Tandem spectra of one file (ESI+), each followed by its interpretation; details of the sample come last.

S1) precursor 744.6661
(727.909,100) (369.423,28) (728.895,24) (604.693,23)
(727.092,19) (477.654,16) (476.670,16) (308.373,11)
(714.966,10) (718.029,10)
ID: Tentative composition C51H86NO2+. Eluted at 4345 s.

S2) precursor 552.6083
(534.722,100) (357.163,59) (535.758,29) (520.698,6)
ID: Tentative composition C37H78NO+. Eluted at 4354 s.

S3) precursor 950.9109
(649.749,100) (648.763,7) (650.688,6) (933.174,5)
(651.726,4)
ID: Tentative composition C60H120NO6+. Eluted at 4357 s.

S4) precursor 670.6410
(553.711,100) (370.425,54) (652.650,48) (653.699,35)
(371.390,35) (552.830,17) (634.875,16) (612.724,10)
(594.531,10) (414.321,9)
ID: Reads as inorganic or metal-containing ion. A better scan would help confirm this. Eluted at 4361 s.

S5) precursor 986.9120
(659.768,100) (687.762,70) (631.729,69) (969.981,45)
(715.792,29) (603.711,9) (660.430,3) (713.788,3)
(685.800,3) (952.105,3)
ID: Tentative composition C63H120NO6+. A better scan would help confirm this. Eluted at 4367 s.

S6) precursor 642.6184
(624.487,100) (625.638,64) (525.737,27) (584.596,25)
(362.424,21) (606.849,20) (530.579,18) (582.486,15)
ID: Tentative composition C43H80NO2+. Eluted at 4368 s.

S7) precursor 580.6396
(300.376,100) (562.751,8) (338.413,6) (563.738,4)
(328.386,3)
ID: Tentative composition C39H82NO+. A better scan would help confirm this. Much of the strong signal is not assigned to this ion. Eluted at 4372 s.

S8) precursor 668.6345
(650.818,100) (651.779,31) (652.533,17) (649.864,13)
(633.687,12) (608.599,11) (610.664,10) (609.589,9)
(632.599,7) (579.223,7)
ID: Tentative composition C45H82NO2+. Eluted at 4384 s.

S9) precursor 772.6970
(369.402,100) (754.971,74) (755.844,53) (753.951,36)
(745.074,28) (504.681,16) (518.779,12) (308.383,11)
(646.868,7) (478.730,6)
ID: Tentative composition C53H90NO2+. A better scan would help confirm this. Eluted at 4384 s.

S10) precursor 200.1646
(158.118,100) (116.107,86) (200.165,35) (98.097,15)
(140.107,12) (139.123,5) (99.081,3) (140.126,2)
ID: Likely formula C11H21NO2 ([M+H]+, ion C11H22NO2+). Eluted at 4385 s.
Peak assignments: 98.097 C6H12N+; 116.107 C6H14NO+ loss of C5H8O; 140.107 C8H14NO+ loss of C3H8O; 158.118 C8H16NO2+ loss of C3H6; 200.165 precursor

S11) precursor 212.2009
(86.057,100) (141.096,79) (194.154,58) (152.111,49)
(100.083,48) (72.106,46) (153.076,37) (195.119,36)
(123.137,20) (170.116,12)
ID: Tentative composition C13H26NO+. Much of the strong signal is not assigned to this ion. Eluted at 4387 s.

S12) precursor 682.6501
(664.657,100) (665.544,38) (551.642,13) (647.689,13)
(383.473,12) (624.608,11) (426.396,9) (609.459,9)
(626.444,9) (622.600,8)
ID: Tentative composition C46H84NO2+. A better scan would help confirm this. Eluted at 4392 s.

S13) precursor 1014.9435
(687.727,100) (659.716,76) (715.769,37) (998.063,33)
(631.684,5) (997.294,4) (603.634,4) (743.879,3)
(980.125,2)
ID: Tentative composition C65H124NO6+. A better scan would help confirm this. Eluted at 4395 s.
Peak assignments: 715.769 C50H99O+

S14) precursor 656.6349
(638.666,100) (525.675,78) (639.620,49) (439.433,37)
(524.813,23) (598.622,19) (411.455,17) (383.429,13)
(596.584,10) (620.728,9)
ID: Tentative composition C44H82NO2+. A better scan would help confirm this. Eluted at 4400 s.

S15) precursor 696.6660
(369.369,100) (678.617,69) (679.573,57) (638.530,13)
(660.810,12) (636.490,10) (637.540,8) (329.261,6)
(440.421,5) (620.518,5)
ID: Tentative composition C47H86NO2+. Eluted at 4411 s.

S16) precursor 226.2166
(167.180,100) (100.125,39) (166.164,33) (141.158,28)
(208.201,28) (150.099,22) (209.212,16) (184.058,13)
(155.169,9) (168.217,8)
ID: Tentative composition C14H28NO+. Eluted at 4415 s.

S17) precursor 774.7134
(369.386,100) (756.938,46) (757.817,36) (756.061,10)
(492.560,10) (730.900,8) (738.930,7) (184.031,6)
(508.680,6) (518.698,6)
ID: Tentative composition C53H92NO2+. A better scan would help confirm this. Eluted at 4421 s.

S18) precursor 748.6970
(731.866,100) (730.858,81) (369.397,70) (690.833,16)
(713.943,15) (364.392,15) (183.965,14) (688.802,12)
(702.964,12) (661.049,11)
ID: Tentative composition C51H90NO2+. Eluted at 4423 s.

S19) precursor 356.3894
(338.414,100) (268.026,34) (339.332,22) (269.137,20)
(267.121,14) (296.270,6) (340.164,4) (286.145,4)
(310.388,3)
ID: Tentative composition C23H50NO+. A better scan would help confirm this. Eluted at 4424 s.

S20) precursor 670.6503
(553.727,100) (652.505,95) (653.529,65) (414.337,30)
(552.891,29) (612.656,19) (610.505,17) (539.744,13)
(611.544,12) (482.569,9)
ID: Tentative composition C45H84NO2+. A better scan would help confirm this. Eluted at 4427 s.

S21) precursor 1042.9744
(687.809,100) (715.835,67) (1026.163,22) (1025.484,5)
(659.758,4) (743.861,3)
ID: Tentative composition C67H128NO6+. A better scan would help confirm this. Eluted at 4428 s.

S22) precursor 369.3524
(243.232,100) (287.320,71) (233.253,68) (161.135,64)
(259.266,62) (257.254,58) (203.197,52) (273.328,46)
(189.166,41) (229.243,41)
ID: The ion is C27H45+. A better scan would help confirm this. Much of the strong signal is not assigned to this ion. Eluted at 4435 s.

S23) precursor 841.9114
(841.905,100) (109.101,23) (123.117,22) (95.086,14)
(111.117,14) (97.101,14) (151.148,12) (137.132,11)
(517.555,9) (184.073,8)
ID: Low-mass fragments fit 151.148 C11H19+, 137.132 C10H17+, 123.117 C9H15+, 111.117 C8H15+, 109.101 C8H13+, 97.101 C7H13+, 95.086 C7H11+. No formula scored well. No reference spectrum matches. Eluted at 4438 s.

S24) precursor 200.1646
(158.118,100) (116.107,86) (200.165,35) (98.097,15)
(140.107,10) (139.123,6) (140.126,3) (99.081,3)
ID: Likely formula C11H21NO2 ([M+H]+, ion C11H22NO2+). Eluted at 4450 s.
Peak assignments: 98.097 C6H12N+; 116.107 C6H14NO+ loss of C5H8O; 140.107 C8H14NO+ loss of C3H8O; 158.118 C8H16NO2+ loss of C3H6; 200.165 precursor

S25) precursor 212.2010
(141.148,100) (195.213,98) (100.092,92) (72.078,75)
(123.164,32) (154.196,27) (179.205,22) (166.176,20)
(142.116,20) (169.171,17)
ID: Tentative composition C13H26NO+. Much of the strong signal is not assigned to this ion. Eluted at 4455 s.

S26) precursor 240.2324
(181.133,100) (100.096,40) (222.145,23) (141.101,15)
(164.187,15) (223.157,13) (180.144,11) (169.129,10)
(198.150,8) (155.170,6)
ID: Tentative composition C15H30NO+. Much of the strong signal is not assigned to this ion. Eluted at 4471 s.

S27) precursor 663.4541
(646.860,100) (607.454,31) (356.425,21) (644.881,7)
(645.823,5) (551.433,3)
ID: The ion is C42H64O4P+. A better scan would help confirm this. Eluted at 4476 s.

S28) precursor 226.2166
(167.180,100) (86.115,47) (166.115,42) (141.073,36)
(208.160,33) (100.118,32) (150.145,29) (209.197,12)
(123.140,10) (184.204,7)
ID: Tentative composition C14H28NO+. Much of the strong signal is not assigned to this ion. Eluted at 4479 s.

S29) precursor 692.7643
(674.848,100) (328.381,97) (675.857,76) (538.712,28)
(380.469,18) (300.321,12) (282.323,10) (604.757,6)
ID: Reads as inorganic or metal-containing ion. Eluted at 4481 s.

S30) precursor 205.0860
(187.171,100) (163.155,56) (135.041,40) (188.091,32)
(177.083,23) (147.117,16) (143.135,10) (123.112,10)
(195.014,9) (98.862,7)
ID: No formula scored well. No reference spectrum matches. Eluted at 4483 s.

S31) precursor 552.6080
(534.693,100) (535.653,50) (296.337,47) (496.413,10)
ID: Tentative composition C37H78NO+. Eluted at 4487 s.

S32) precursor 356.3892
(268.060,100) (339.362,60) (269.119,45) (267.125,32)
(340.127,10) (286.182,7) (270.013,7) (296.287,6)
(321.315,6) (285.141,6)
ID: Tentative composition C23H50NO+. Eluted at 4493 s.

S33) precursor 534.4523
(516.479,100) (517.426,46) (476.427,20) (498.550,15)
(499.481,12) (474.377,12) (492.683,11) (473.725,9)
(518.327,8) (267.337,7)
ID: Tentative composition C33H60NO4+. A better scan would help confirm this. Eluted at 4497 s.

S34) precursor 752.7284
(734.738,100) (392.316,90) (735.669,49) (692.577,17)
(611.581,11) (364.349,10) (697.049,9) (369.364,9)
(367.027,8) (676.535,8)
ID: Tentative composition C51H94NO2+. Eluted at 4503 s.

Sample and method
Organism: Homo sapiens
Instrument: LTQ Orbitrap Velos
Preparation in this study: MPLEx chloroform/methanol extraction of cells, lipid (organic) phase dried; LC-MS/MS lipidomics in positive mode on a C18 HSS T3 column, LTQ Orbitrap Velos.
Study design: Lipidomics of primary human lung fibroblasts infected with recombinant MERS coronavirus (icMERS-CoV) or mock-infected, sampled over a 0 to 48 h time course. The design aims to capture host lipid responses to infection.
Sample metadata: material: primary lung fibroblasts; method: lipidomics LC-MS/MS, HSST3 column, positive mode; time: 12 h; treatment: mock infection (control)
Project: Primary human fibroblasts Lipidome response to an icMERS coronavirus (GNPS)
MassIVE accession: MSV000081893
